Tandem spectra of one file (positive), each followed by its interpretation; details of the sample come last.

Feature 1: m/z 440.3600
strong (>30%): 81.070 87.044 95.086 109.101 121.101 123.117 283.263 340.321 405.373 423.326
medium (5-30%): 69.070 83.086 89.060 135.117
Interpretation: By mass alone: 135.117 C10H15+, 123.117 C9H15+, 109.101 C8H13+, 95.086 C7H11+, 89.060 C4H9O2+, 87.044 C4H7O2+, 83.086 C6H11+, 81.070 C6H9+, 69.070 C5H9+. Formula: undetermined. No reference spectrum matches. tR 358 s.

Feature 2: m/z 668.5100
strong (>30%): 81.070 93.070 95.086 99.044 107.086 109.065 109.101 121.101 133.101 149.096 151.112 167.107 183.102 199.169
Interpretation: Ranked ion formulas (unconfirmed): C38H70NO8+ (score 0.56, explains 100%). If right, neutral C38H69NO8, [M+H]+. Assuming C38H70NO8+: peaks explained: 199.169 C12H23O2+, 183.102 C10H15O3+, 167.107 C10H15O2+, 151.112 C10H15O+, 149.096 C10H13O+, 109.101 C8H13+, 109.065 C7H9O+, 107.086 C8H11+, 99.044 C5H7O2+, 95.086 C7H11+, 93.070 C7H9+, 81.070 C6H9+. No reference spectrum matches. tR 367 s.

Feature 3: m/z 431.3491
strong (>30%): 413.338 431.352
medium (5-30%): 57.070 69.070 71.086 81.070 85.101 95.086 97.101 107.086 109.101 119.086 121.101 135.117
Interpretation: Ion C28H47O3+, likely [M+H]+ of C28H46O3; structure open. tR 363 s.
Peak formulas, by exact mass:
  57.070 C4H9+
  69.070 C5H9+
  71.086 C5H11+
  81.070 C6H9+
  85.101 C6H13+
  95.086 C7H11+
  97.101 C7H13+
  107.086 C8H11+
  109.101 C8H13+
  119.086 C9H11+
  135.117 C10H15+
  431.352 C28H47O3+ precursor

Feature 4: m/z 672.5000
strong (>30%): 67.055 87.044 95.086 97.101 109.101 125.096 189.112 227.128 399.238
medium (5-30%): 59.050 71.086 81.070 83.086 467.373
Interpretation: Ion formula probably C37H70NO9+. tR 364 s.
Peak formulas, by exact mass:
  59.050 C3H7O+
  67.055 C5H7+
  71.086 C5H11+
  81.070 C6H9+
  83.086 C6H11+
  87.044 C4H7O2+
  95.086 C7H11+
  97.101 C7H13+
  109.101 C8H13+
  189.112 C9H17O4+
  227.128 C12H19O4+
  399.238 C21H35O7+
  467.373 C28H51O5+

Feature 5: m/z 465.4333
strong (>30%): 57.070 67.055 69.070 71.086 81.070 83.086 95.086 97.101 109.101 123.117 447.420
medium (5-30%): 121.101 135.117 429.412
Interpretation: Ion formula probably C30H57O3+. A better scan would help confirm this. tR 367 s.
Peak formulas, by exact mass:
  57.070 C4H9+
  67.055 C5H7+
  69.070 C5H9+
  71.086 C5H11+
  81.070 C6H9+
  83.086 C6H11+
  95.086 C7H11+
  97.101 C7H13+
  109.101 C8H13+
  123.117 C9H15+
  135.117 C10H15+
  429.412 C30H53O+
  447.420 C30H55O2+

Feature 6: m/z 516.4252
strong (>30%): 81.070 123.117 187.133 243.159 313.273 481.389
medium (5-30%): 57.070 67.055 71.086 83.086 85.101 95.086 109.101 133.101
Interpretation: Ion formula probably C29H58NO6+. tR 359 s.
Peak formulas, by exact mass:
  57.070 C4H9+
  67.055 C5H7+
  71.086 C5H11+
  81.070 C6H9+
  83.086 C6H11+
  85.101 C6H13+
  95.086 C7H11+
  109.101 C8H13+
  123.117 C9H15+
  187.133 C10H19O3+
  243.159 C13H23O4+
  313.273 C19H37O3+
  481.389 C29H53O5+

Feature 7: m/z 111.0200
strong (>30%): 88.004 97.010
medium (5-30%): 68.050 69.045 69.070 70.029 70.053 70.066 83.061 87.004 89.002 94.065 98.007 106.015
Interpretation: Formula: undetermined. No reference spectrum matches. tR 370 s.

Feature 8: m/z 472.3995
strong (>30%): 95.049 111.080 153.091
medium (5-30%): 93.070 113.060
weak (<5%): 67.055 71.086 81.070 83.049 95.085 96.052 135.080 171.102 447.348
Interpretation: Ion C27H54NO5+, likely [M+NH4]+ of C27H50O5; structure open. A better scan would help confirm this. tR 363 s.
Peak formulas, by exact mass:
  93.070 C7H9+
  95.049 C6H7O+
  111.080 C7H11O+
  113.060 C6H9O2+
  135.080 C9H11O+
  153.091 C9H13O2+

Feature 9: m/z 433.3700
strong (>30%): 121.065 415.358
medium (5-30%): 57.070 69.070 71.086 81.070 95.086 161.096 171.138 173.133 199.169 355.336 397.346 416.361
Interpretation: Ranked ion formulas (unconfirmed): C28H49O3+ (score 0.87, explains 92%). Assuming C28H49O3+: main product ions: 415.358 C28H47O2+, 397.346 C28H45O+, 355.336 C26H43+, 199.169 C12H23O2+, 173.133 C13H17+, 171.138 C10H19O2+, 161.096 C11H13O+, 121.065 C8H9O+, 95.086 C7H11+, 81.070 C6H9+, 71.086 C5H11+, 69.070 C5H9+, 57.070 C4H9+. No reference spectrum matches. tR 361 s.

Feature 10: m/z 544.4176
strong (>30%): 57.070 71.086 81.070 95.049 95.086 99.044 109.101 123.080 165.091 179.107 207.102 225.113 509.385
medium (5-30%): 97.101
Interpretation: Ion C30H58NO7+, likely [M+NH4]+ of C30H54O7; structure open. tR 358 s.
Peak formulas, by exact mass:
  57.070 C4H9+
  71.086 C5H11+
  81.070 C6H9+
  95.049 C6H7O+
  95.086 C7H11+
  97.101 C7H13+
  99.044 C5H7O2+
  109.101 C8H13+
  165.091 C10H13O2+
  179.107 C11H15O2+
  207.102 C12H15O3+
  225.113 C12H17O4+
  509.385 C30H53O6+

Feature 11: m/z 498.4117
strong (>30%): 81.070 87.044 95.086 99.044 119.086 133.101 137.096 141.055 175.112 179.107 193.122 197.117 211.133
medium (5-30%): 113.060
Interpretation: By mass alone: 119.086 C9H11+, 95.086 C7H11+, 87.044 C4H7O2+, 81.070 C6H9+. Ranked ion formulas (unconfirmed): C29H56NO5+ (score 0.38, explains 97%). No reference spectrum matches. tR 369 s.

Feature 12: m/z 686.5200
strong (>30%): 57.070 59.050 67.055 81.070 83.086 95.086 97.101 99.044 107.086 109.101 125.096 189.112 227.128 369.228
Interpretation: Ion formula probably C38H72NO9+. tR 359 s.
Peak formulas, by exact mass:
  57.070 C4H9+
  59.050 C3H7O+
  67.055 C5H7+
  81.070 C6H9+
  83.086 C6H11+
  95.086 C7H11+
  97.101 C7H13+
  99.044 C5H7O2+
  107.086 C8H11+
  109.101 C8H13+
  189.112 C9H17O4+
  227.128 C12H19O4+
  369.228 C20H33O6+

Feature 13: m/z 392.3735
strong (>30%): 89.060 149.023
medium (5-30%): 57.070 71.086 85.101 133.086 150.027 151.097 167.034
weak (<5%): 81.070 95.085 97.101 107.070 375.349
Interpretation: The ion is C22H50NO4+. tR 359 s.

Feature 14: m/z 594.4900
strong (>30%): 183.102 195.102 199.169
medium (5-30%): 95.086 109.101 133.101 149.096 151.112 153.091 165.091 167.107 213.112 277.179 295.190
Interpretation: By mass alone: 109.101 C8H13+, 95.086 C7H11+. Ranked ion formulas (unconfirmed): C32H68NO8+ (score 0.21, explains 100%). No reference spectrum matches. tR 370 s.

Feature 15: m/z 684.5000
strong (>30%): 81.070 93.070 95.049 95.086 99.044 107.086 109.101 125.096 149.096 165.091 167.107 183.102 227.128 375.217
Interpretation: By mass alone: 109.101 C8H13+, 107.086 C8H11+, 95.086 C7H11+, 93.070 C7H9+, 81.070 C6H9+. Ranked ion formulas (unconfirmed): C45H66NO4+ (score 0.13, explains 100%). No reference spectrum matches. tR 360 s.

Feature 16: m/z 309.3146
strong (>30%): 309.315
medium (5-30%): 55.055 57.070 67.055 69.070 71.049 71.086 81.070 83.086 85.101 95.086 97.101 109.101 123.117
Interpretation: Tentatively the lipid FOH 21:2 (C21H40O, [M+H]+). tR 365 s.
Peak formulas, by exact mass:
  55.055 C4H7+
  57.070 C4H9+
  67.055 C5H7+
  69.070 C5H9+
  71.049 C4H7O+
  71.086 C5H11+
  81.070 C6H9+
  83.086 C6H11+
  85.101 C6H13+
  95.086 C7H11+
  97.101 C7H13+
  109.101 C8H13+
  123.117 C9H15+
  309.315 C21H41O+ precursor

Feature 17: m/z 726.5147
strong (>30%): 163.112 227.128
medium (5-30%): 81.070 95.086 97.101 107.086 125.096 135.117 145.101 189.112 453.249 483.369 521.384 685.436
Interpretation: Ion C40H72NO10+, likely [M+NH4]+ of C40H68O10; structure open. tR 359 s.
Peak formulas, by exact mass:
  81.070 C6H9+
  95.086 C7H11+
  97.101 C7H13+
  107.086 C8H11+
  135.117 C10H15+
  145.101 C11H13+
  163.112 C11H15O+
  189.112 C9H17O4+
  227.128 C12H19O4+
  453.249 C24H37O8+
  483.369 C28H51O6+
  521.384 C31H53O6+

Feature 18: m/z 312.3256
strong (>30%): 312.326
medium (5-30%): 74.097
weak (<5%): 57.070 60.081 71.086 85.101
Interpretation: [M+H]+ of C20H41NO; a weak lead is N,N-diethylhexadecanamide, CCCCCCCCCCCCCCCC(=O)N(CC)CC or something close to it. tR 365 s.
Structure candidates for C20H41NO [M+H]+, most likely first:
  N,N-diethylhexadecanamide, CCCCCCCCCCCCCCCC(=O)N(CC)CC, p=0.69
  none of these, p=0.31
Peak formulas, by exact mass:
  57.070 C4H9+
  60.081 C3H10N+
  71.086 C5H11+
  74.097 C4H12N+
  85.101 C6H13+
  312.326 C20H42NO+ precursor

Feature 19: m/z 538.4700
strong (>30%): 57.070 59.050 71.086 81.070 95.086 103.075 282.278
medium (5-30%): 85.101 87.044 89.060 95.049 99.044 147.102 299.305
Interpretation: Ion formula probably C29H64NO7+. A better scan would help confirm this. tR 371 s.
Peak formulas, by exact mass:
  57.070 C4H9+
  59.050 C3H7O+
  71.086 C5H11+
  81.070 C6H9+
  85.101 C6H13+
  87.044 C4H7O2+
  95.049 C6H7O+
  95.086 C7H11+
  99.044 C5H7O2+
  103.075 C5H11O2+
  147.102 C7H15O3+
  282.278 C18H36NO+

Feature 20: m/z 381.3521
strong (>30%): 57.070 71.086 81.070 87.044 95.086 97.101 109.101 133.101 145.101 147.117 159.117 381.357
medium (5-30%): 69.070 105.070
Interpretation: By mass alone: 159.117 C12H15+, 147.117 C11H15+, 145.101 C11H13+, 109.101 C8H13+, 105.070 C8H9+, 97.101 C7H13+, 95.086 C7H11+, 87.044 C4H7O2+, 81.070 C6H9+, 71.086 C5H11+, 69.070 C5H9+, 57.070 C4H9+. Formula: undetermined. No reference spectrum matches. tR 369 s.

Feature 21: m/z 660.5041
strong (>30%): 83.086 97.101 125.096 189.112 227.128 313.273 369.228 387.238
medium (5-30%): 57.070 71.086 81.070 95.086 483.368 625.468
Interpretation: Ion formula probably C36H70NO9+. tR 358 s.
Peak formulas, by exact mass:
  57.070 C4H9+
  71.086 C5H11+
  81.070 C6H9+
  83.086 C6H11+
  95.086 C7H11+
  97.101 C7H13+
  189.112 C9H17O4+
  227.128 C12H19O4+
  313.273 C19H37O3+
  387.238 C20H35O7+
  483.368 C28H51O6+
  625.468 C36H65O8+

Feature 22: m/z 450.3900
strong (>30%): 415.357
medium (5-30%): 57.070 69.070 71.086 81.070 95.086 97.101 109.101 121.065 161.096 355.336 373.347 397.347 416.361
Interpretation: By mass alone: 109.101 C8H13+, 97.101 C7H13+, 95.086 C7H11+, 81.070 C6H9+, 71.086 C5H11+, 69.070 C5H9+, 57.070 C4H9+. Formula: undetermined. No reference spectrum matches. tR 360 s.

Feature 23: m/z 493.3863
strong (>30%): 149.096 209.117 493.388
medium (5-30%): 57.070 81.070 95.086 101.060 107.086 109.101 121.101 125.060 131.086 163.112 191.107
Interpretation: By mass alone: 131.086 C10H11+, 109.101 C8H13+, 107.086 C8H11+, 95.086 C7H11+, 81.070 C6H9+, 57.070 C4H9+. Ranked ion formulas (unconfirmed): C30H53O5+ (score 0.41, explains 100%). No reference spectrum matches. tR 368 s.

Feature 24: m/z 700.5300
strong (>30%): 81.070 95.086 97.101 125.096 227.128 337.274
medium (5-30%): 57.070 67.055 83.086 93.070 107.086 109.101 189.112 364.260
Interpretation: Ion formula probably C39H75NO7P+. Likely class: Glycerophospholipids. A better scan would help confirm this. tR 367 s.
Peak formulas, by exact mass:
  57.070 C4H9+
  67.055 C5H7+
  81.070 C6H9+
  83.086 C6H11+
  93.070 C7H9+
  95.086 C7H11+
  97.101 C7H13+
  107.086 C8H11+
  109.101 C8H13+
  189.112 C9H17O4+
  227.128 C12H19O4+
  337.274 C21H37O3+
  364.260 C18H39NO4P+

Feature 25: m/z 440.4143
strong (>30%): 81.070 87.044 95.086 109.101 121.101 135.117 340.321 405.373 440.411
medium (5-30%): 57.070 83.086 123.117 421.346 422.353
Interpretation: By mass alone: 135.117 C10H15+, 123.117 C9H15+, 109.101 C8H13+, 95.086 C7H11+, 87.044 C4H7O2+, 83.086 C6H11+, 81.070 C6H9+, 57.070 C4H9+. Formula: undetermined. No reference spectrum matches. tR 367 s.

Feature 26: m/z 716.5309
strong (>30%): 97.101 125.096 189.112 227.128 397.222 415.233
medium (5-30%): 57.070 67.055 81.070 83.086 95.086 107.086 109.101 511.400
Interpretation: Ion formula probably C39H74NO10+. tR 368 s.
Peak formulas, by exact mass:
  57.070 C4H9+
  67.055 C5H7+
  81.070 C6H9+
  83.086 C6H11+
  95.086 C7H11+
  97.101 C7H13+
  107.086 C8H11+
  109.101 C8H13+
  189.112 C9H17O4+
  227.128 C12H19O4+
  415.233 C21H35O8+
  511.400 C30H55O6+

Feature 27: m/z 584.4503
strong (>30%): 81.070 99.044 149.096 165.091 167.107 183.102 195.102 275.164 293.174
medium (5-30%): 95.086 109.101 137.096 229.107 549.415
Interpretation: Ion formula probably C33H62NO7+. tR 363 s.
Peak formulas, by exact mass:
  81.070 C6H9+
  95.086 C7H11+
  99.044 C5H7O2+
  109.101 C8H13+
  137.096 C9H13O+
  149.096 C10H13O+
  165.091 C10H13O2+
  167.107 C10H15O2+
  183.102 C10H15O3+
  195.102 C11H15O3+
  229.107 C11H17O5+
  275.164 C17H23O3+
  293.174 C17H25O4+
  549.415 C33H57O6+

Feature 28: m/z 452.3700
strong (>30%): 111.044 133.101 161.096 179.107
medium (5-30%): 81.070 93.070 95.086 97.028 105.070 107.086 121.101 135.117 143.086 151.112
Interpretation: Ion formula probably C27H50NO4+. tR 365 s.
Peak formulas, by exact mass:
  81.070 C6H9+
  93.070 C7H9+
  95.086 C7H11+
  97.028 C5H5O2+
  105.070 C8H9+
  107.086 C8H11+
  111.044 C6H7O2+
  135.117 C10H15+
  143.086 C11H11+
  151.112 C10H15O+
  161.096 C11H13O+
  179.107 C11H15O2+

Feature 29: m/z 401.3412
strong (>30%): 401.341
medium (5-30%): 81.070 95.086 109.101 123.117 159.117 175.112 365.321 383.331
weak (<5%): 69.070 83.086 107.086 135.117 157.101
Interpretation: Likely 7-Oxocholesterol, CC(C)CCCC(C)C1CCC2C3C(=O)C=C4CC(O)CCC4(C)C3CCC12C or a close isomer (C27H44O2, [M+H]+). Likely class: Steroids and steroid derivatives. tR 364 s.
Structure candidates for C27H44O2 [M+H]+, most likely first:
  7-Oxocholesterol, CC(C)CCCC(C)C1CCC2C3C(=O)C=C4CC(O)CCC4(C)C3CCC12C, p=0.45
  CC(C)CCCC(C)C1CCC2C3C(=O)C4OC45CCCCC5(C)C3CCC12C, p=0.06
  7-Dehydrocholesterol 5,6-oxide, CC(C)CCCC(C)C1CCC2C3=CC4OC45CC(O)CCC5(C)C3CCC21C, p=0.04
  none of these, p=0.45
Peak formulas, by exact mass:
  69.070 C5H9+
  81.070 C6H9+
  83.086 C6H11+
  95.086 C7H11+
  107.086 C8H11+
  109.101 C8H13+
  123.117 C9H15+
  135.117 C10H15+
  157.101 C12H13+
  159.117 C12H15+
  175.112 C12H15O+
  365.321 C27H41+
  383.331 C27H43O+
  401.341 C27H45O2+ precursor

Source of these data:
Sample origin: Homo sapiens
Mass spectrometer: Q Exactive
Study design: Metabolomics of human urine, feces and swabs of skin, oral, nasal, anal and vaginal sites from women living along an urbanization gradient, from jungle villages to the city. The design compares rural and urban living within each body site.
Sample metadata: material: vagina; method: C18 positive ESI, Q Exactive; extract: ethanol-water (9:1); clinical group: healthy
Data set: Amerindians UrbanizationGradient
Repository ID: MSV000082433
